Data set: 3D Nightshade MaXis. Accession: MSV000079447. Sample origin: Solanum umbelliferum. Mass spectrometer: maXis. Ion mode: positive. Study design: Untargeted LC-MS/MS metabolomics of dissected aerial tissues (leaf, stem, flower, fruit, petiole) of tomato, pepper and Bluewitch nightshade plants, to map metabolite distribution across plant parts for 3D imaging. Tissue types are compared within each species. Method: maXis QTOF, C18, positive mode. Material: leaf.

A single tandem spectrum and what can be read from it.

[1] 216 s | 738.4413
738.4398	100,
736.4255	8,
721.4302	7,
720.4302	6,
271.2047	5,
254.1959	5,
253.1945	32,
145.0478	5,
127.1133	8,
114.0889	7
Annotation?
Likely formula C39H63NO12 ([M+H]+, ion C39H64NO12+). Class: Steroids and steroid derivatives. A better scan would help confirm this. Estimated probability 0.87.
Annotated peaks: m/z 253.1945 C19H25+ | m/z 271.2047 C19H27O+ | m/z 720.4302 C39H62NO11+ | m/z 738.4398 precursor
Ranked candidates for C39H63NO12 [M+H]+: CC1CCC2(NC1)OC1CC3C4CC=C5CC(OC6OC(CO)C(O)C(OC7OC(CO)C(O)C(O)C7O)C6O)CCC5(C)C4CCC3(C)C1C2C: 12% | CC1CCC2(NC1)OC1CC3C4CC=C5CC(OC6OC(CO)C(OC7OC(CO)C(O)C(O)C7O)C(O)C6O)CCC5(C)C4CCC3(C)C1C2C (in silico): 7% | not listed: 81%
